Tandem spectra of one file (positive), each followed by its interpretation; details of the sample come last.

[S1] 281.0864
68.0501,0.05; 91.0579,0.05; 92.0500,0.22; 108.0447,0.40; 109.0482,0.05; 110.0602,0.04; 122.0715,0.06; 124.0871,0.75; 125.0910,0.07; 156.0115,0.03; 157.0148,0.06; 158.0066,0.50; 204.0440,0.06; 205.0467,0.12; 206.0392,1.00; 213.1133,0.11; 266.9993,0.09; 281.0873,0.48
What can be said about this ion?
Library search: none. No formula scored well. By mass alone: 124.0871 C6H10N3+, 122.0715 C6H8N3+, 108.0447 C6H6NO+. Retention time: 1.6 min.

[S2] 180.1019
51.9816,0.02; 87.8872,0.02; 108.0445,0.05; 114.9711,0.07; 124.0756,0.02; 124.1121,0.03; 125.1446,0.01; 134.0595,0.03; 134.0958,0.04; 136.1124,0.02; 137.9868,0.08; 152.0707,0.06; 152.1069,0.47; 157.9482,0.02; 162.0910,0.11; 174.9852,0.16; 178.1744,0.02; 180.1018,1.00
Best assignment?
Ion C10H14NO2+, likely [M+H]+ of C10H13NO2; structure open. Estimated probability 0.86. Retention time: 1.1 min.
Annotated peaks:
- m/z 108.0445 C6H6NO+ (C4H8O lost)
- m/z 124.0756 C7H10NO+ (C3H4O lost)
- m/z 124.1121 C8H14N+ (C2O2 lost)
- m/z 134.0595 C8H8NO+ (C2H6O lost)
- m/z 134.0958 C9H12N+ (CH2O2 lost)
- m/z 136.1124 C9H14N+ (CO2 lost)
- m/z 152.0707 C8H10NO2+ (C2H4 lost)
- m/z 152.1069 C9H14NO+ (CO lost)
- m/z 162.0910 C10H12NO+ (H2O lost)
- m/z 180.1018 C10H14NO2+ precursor

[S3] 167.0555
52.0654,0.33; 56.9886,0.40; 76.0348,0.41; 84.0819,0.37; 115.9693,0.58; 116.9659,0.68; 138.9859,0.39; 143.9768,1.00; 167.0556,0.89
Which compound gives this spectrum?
Reads as inorganic or metal-containing ion. This scan alone may not settle the call. Estimated probability 0.78. Retention time: 0.9 min.

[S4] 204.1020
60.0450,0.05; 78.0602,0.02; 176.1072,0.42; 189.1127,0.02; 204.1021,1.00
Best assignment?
Ion C12H14NO2+, likely [M+H]+ of C12H13NO2; structure open. Estimated probability 0.82. Retention time: 0.6 min.
Annotated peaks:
- m/z 60.0450 C2H6NO+
- m/z 176.1072 C11H14NO+ (CO lost)
- m/z 204.1021 C12H14NO2+ precursor

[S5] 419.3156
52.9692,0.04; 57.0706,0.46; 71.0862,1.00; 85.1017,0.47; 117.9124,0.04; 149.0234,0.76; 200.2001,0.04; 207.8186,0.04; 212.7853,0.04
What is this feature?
Ion C26H43O4+, likely [M+H]+ of C26H42O4; structure open. Class: Benzene and substituted derivatives. Estimated probability 0.97. Retention time: 0.6 min.
Annotated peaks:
- m/z 57.0706 C4H9+
- m/z 71.0862 C5H11+
- m/z 85.1017 C6H13+
- m/z 149.0234 C8H5O3+
Chance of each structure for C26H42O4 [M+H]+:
- Diisononyl phthalate, CC(C)CCCCCCOC(=O)c1ccccc1C(=O)OCCCCCCC(C)C: 30%
- Bis(3,5,5-trimethylhexyl) phthalate, CC(CCOC(=O)c1ccccc1C(=O)OCCC(C)CC(C)(C)C)CC(C)(C)C: 5%
- bis(2,4-dimethylheptyl) benzene-1,2-dicarboxylate, CCCC(C)CC(C)COC(=O)c1ccccc1C(=O)OCC(C)CC(C)CCC: 3%
- not listed: 62%

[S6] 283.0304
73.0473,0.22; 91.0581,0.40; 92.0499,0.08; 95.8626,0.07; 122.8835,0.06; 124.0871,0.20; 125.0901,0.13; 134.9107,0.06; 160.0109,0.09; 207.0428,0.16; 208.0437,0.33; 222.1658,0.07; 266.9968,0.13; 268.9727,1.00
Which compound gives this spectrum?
Reads as inorganic or metal-containing ion. This scan alone may not settle the call. Estimated probability 0.78. Retention time: 1.6 min.

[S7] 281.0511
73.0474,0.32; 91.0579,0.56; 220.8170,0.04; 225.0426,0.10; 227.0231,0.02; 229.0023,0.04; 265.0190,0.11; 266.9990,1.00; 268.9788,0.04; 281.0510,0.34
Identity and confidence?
Reads as siloxane background ion. Estimated probability 0.95. Retention time: 0.9 min.

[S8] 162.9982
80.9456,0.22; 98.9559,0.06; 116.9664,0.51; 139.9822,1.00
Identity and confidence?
Reads as inorganic or metal-containing ion. Estimated probability 0.80. Retention time: 1.3 min.

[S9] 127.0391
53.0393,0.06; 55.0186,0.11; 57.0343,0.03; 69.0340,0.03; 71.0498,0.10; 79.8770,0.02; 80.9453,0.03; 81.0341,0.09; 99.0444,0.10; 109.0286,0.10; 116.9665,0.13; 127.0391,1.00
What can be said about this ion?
The ion is C6H7O3+. Estimated probability 1.00. Retention time: 1.2 min.
Annotated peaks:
- m/z 53.0393 C4H5+ (C2H2O3 lost)
- m/z 55.0186 C3H3O+ (C3H4O2 lost)
- m/z 57.0343 C3H5O+ (C3H2O2 lost)
- m/z 69.0340 C4H5O+ (C2H2O2 lost)
- m/z 71.0498 C4H7O+ (C2O2 lost)
- m/z 81.0341 C5H5O+ (CH2O2 lost)
- m/z 99.0444 C5H7O2+ (CO lost)
- m/z 109.0286 C6H5O2+ (H2O lost)
- m/z 127.0391 C6H7O3+ precursor

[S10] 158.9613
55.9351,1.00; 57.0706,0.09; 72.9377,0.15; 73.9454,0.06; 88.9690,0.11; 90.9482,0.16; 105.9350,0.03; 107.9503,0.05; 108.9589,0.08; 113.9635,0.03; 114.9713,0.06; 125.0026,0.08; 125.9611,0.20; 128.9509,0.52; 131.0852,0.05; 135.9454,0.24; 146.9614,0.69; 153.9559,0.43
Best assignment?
Reads as inorganic or metal-containing ion. Estimated probability 0.80. Retention time: 1.4 min.

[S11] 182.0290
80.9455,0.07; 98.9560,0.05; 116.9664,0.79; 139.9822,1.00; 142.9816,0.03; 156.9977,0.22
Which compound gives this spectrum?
Reads as inorganic or metal-containing ion. Estimated probability 0.80. Retention time: 1.4 min.

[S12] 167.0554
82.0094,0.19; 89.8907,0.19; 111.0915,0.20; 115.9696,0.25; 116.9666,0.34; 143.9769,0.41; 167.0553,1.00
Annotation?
Reads as inorganic or metal-containing ion. This scan alone may not settle the call. Estimated probability 0.78. Retention time: 1.6 min.

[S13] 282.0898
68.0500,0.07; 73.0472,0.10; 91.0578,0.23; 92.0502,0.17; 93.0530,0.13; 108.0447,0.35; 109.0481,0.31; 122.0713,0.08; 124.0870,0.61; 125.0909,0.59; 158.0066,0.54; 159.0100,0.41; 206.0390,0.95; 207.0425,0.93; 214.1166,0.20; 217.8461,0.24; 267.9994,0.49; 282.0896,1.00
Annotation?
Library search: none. No formula scored well. By mass alone: 124.0870 C6H10N3+, 122.0713 C6H8N3+, 108.0447 C6H6NO+, 68.0500 C4H6N+. Retention time: 1.6 min.

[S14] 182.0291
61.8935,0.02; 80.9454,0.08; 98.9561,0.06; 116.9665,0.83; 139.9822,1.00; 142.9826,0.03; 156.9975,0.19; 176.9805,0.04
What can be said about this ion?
Reads as inorganic or metal-containing ion. Estimated probability 0.80. Retention time: 0.9 min.

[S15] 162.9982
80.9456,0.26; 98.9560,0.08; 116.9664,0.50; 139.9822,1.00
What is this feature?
Reads as inorganic or metal-containing ion. Estimated probability 0.80. Retention time: 0.7 min.

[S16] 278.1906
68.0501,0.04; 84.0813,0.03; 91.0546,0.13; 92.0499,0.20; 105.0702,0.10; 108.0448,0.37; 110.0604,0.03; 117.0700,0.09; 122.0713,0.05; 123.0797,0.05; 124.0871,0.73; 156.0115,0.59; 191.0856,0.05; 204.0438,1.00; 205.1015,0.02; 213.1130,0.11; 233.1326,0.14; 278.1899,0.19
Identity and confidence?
The ion is C20H24N+. Some main peaks are unassigned, so the spectrum may be mixed. Retention time: 1.7 min.

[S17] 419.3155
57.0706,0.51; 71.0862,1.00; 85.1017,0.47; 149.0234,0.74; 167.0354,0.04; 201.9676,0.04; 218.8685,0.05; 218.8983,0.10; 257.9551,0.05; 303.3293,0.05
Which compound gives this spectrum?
Ion C26H43O4+, likely [M+H]+ of C26H42O4; structure open. Class: Benzene and substituted derivatives. Estimated probability 0.97. Retention time: 1.3 min.
Annotated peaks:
- m/z 57.0706 C4H9+
- m/z 71.0862 C5H11+
- m/z 85.1017 C6H13+
- m/z 149.0234 C8H5O3+
Chance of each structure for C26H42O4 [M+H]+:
- Diisononyl phthalate, CC(C)CCCCCCOC(=O)c1ccccc1C(=O)OCCCCCCC(C)C: 30%
- Bis(3,5,5-trimethylhexyl) phthalate, CC(CCOC(=O)c1ccccc1C(=O)OCCC(C)CC(C)(C)C)CC(C)(C)C: 5%
- bis(2,4-dimethylheptyl) benzene-1,2-dicarboxylate, CCCC(C)CC(C)COC(=O)c1ccccc1C(=O)OCC(C)CC(C)CCC: 3%
- not listed: 62%

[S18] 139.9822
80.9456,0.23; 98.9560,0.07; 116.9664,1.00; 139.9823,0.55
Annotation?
Reads as inorganic or metal-containing ion. Estimated probability 0.80. Retention time: 0.8 min.

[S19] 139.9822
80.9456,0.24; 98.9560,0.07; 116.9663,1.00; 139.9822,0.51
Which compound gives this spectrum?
Reads as inorganic or metal-containing ion. Estimated probability 0.65. Retention time: 1.2 min.

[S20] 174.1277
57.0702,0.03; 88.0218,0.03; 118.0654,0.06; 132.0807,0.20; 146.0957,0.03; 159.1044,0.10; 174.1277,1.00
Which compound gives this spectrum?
[M+H]+ of C12H15N; best candidate, uncertain: 2,2,4-Trimethyl-1,2-dihydroquinoline, CC1=CC(C)(C)Nc2ccccc21. Estimated probability 0.55. Retention time: 1.4 min.
Annotated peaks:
- m/z 57.0702 C4H9+
- m/z 118.0654 C8H8N+ (C4H8 lost)
- m/z 132.0807 C9H10N+ (C3H6 lost)
- m/z 159.1044 C11H13N+•
- m/z 174.1277 C12H16N+ precursor
Chance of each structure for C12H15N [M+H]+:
- 2,2,4-Trimethyl-1,2-dihydroquinoline, CC1=CC(C)(C)Nc2ccccc21: 55%
- not listed: 45%

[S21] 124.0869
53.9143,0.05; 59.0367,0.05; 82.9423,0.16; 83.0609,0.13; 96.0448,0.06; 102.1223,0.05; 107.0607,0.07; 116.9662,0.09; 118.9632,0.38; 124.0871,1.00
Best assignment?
The ion is C6H10N3+. Retention time: 1.6 min.

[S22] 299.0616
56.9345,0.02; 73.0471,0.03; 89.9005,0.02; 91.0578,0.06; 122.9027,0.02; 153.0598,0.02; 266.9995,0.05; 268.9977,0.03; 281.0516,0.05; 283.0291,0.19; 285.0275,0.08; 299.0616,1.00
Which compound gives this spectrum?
Reads as metal adduct ion. Estimated probability 0.52. Retention time: 1.3 min.

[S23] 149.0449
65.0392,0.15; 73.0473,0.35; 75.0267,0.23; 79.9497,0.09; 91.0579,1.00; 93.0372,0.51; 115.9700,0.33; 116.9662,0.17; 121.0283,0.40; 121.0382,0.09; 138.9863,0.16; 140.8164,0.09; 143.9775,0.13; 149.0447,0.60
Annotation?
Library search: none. No formula scored well. Retention time: 1.0 min.

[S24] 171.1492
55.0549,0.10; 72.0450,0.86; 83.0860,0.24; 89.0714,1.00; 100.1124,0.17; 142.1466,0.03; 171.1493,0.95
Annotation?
Ion C9H19N2O+, likely [M+H]+ of C9H18N2O; structure open. Estimated probability 0.89. Retention time: 1.4 min.
Annotated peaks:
- m/z 55.0549 C4H7+
- m/z 72.0450 C3H6NO+ (C6H13N lost)
- m/z 83.0860 C6H11+ (C3H8N2O lost)
- m/z 89.0714 C3H9N2O+ (C6H10 lost)
- m/z 100.1124 C6H14N+ (C3H5NO lost)
- m/z 171.1493 C9H19N2O+ precursor
Chance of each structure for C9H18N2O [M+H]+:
- 3-Cyclohexyl-1,1-dimethylurea, CN(C)C(=O)NC1CCCCC1: 28%
- not listed: 72%

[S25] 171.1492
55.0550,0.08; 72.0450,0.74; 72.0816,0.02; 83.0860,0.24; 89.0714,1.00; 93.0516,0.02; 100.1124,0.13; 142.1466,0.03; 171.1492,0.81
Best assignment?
Ion C9H19N2O+, likely [M+H]+ of C9H18N2O; structure open. Estimated probability 0.90. Retention time: 0.8 min.
Annotated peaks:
- m/z 55.0550 C4H7+
- m/z 72.0450 C3H6NO+ (C6H13N lost)
- m/z 83.0860 C6H11+ (C3H8N2O lost)
- m/z 89.0714 C3H9N2O+ (C6H10 lost)
- m/z 100.1124 C6H14N+ (C3H5NO lost)
- m/z 171.1492 C9H19N2O+ precursor
Chance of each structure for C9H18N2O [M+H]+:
- 3-Cyclohexyl-1,1-dimethylurea, CN(C)C(=O)NC1CCCCC1: 28%
- not listed: 72%

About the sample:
Acquired on: Q Exactive HF
Study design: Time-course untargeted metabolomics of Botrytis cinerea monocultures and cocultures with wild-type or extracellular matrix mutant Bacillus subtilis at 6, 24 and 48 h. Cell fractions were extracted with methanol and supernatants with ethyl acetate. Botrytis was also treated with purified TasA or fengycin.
Run type: pooled QC
Method: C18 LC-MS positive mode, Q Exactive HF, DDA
Study: Botrytis-Bacillus - Interaction
MassIVE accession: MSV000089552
